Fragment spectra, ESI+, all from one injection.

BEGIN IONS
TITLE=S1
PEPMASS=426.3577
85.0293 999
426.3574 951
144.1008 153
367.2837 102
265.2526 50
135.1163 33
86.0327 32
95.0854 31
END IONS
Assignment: Composition C25H48NO4+; not identified further. A better scan would help confirm this. Elutes at 7.0 min.

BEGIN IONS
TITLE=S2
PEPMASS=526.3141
341.3044 999 C21H41O3+ (C3H8NO6P lost)
184.0724 940 C5H15NO4P+
342.3072 236
155.0101 136 C3H8O5P+
524.3691 110
173.0206 109 C3H10O6P+
354.2980 102
104.1068 94 C5H14NO+
88.0400 84 C3H6NO2+
98.9850 69 H4O4P+
185.0769 62
465.2397 55
124.9993 35
343.3128 31
END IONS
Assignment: Tentatively the lipid LPS 18:0 (C24H48NO9P, [M+H]+). (p = 0.58). Elutes at 7.0 min.

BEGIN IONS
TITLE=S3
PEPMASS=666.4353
184.0729 999 C5H15NO4P+
283.2630 164 C18H35O2+
311.2932 159 C20H39O2+
666.4326 82 C33H65NO10P+ (precursor)
185.0764 61
622.0234 48
546.3547 33
END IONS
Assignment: Tentatively the lipid PC 25:1;O2 (C33H64NO10P, [M+H]+). (p = 0.78). Elutes at 7.1 min.

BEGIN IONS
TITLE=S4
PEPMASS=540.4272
340.3201 999 C21H42NO2+
283.2625 344 C18H35O2+
540.4268 206 C31H58NO6+ (precursor)
341.3283 177
123.1166 145 C9H15+
102.0914 84 C5H12NO+
184.0737 59
366.3394 56
300.2868 46
284.2680 44
END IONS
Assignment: C31H58NO6+; most likely C31H57NO6 as [M+H]+. No structure assigned. Class: Fatty Acyls. (p = 0.81). Elutes at 7.3 min.
Possible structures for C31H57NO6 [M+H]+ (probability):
CCCCCCCCCCCCCCCC(=O)OCCN1C(C)(C)CC(OC(=O)CCC(=O)O)CC1(C)C (in silico): 23%
something else: 77%

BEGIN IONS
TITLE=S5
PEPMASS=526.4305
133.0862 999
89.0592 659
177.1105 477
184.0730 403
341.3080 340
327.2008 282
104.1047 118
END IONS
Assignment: Low-mass fragments fit 133.0862 C6H13O3+, 89.0592 C4H9O2+. Commonly read as 133.0862 (polyethylene glycol unit), 89.0592 (polyethylene glycol unit), though other structures fit. Formula: undetermined. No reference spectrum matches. Elutes at 7.6 min.

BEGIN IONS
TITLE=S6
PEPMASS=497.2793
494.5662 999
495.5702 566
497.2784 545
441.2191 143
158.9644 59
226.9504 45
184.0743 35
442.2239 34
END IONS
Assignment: Tentative composition C32H37N2O3+. A better scan would help confirm this. Much of the strong signal is not assigned to this ion. Elutes at 7.9 min.

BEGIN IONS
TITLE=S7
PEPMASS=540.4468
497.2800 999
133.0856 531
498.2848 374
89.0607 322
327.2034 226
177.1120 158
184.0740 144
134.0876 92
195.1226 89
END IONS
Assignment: Tentative composition C28H62NO8+. Elutes at 7.9 min.

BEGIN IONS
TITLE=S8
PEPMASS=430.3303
120.0802 999 C8H10N+
166.0858 442 C9H12NO2+
427.3405 153
184.0748 84 C12H10NO+
167.0875 82
121.0830 66
158.9616 65
90.9772 62
428.3383 56
149.0586 54 C9H9O2+
338.3403 54
131.0505 44
184.8871 44
226.9534 39
END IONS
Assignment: C27H44NO3+; most likely C27H43NO3 as [M+H]+. No structure assigned. A better scan would help confirm this. (p = 0.77). Elutes at 8.4 min.

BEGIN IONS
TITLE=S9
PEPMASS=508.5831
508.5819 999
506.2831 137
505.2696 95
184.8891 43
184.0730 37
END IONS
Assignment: Tentative composition C35H74N+. A better scan would help confirm this. Elutes at 8.5 min.

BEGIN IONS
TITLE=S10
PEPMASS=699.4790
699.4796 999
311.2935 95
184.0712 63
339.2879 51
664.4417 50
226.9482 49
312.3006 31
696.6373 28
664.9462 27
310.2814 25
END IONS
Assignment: Tentative composition C38H69NO8P+. The selected precursor is its M+1 isotope peak. Elutes at 9.0 min.

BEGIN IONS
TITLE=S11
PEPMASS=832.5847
832.5845 999 C46H84NNaO8P+ (precursor)
649.5164 757
146.9812 643 C2H5NaO4P+
773.5107 633 C43H75NaO8P+ (C3H9N lost)
184.0728 344
650.5208 328
774.5148 310
627.5357 176 C41H71O4+
651.5292 166
775.5213 151 C43H77NaO8P+ (C3H7N lost)
86.0974 132
628.5372 72
341.3056 70 C21H41O3+
652.5356 50
776.5298 44
489.2363 42 C25H39NaO6P+
164.9923 40 C2H7NaO5P+
629.5469 39
776.5956 25
652.6005 23
END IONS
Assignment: Tentative composition C46H84NNaO8P+. (p = 0.61). Elutes at 9.0 min.

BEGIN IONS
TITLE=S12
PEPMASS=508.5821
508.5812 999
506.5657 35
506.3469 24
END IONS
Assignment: Composition C35H74N+; not identified further. Elutes at 9.1 min.

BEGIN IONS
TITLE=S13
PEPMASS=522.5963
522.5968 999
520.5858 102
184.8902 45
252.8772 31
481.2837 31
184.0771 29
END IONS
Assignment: Likely inorganic or metal-containing ion. (p = 0.80). Elutes at 9.3 min.

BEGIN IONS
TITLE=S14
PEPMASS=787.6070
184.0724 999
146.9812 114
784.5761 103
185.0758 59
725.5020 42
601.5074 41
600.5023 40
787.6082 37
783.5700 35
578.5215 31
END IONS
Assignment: Tentative composition C44H85NO8P+. The selected precursor is its M+1 isotope peak. (p = 0.84). Elutes at 9.4 min.

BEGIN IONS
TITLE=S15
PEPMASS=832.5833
184.0730 999
146.9812 981 C2H5NaO4P+
832.5826 978 C46H84NNaO8P+ (precursor)
649.5201 867 C43H69O4+ (C3H15NNaO4P lost)
773.5125 831
650.5175 430
774.5140 416
651.5350 310 C43H71O4+ (C3H13NNaO4P lost)
627.5367 275
775.5215 233 C43H77NaO8P+ (C3H7N lost)
86.0973 227 C5H12N+
652.5990 153
207.9982 152 C3H8NNaO6P+
164.9904 127
652.5349 123
830.5682 111
628.5324 108
341.2981 102
776.5787 100
776.5107 75
774.4339 73
489.2347 70 C25H39NaO6P+
629.5491 67
653.6046 59
777.5929 58
647.5042 57 C43H67O4+ (C3H17NNaO4P lost)
782.5759 57
93.0727 47
831.0814 46
490.2453 43
226.9424 42
342.3023 42
808.5826 41
END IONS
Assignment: Tentative composition C46H84NNaO8P+. (p = 0.61). Elutes at 9.5 min.

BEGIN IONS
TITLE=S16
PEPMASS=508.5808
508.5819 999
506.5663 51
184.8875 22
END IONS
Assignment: Tentative composition C35H74N+. Elutes at 9.6 min.

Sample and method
Source: Mus musculus
Acquired on: impact
Preparation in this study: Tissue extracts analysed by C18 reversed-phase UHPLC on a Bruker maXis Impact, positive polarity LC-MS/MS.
This injection: material: uterus; treatment: Candida colonization; method: C18 RP-UHPLC positive maXis Impact
Repository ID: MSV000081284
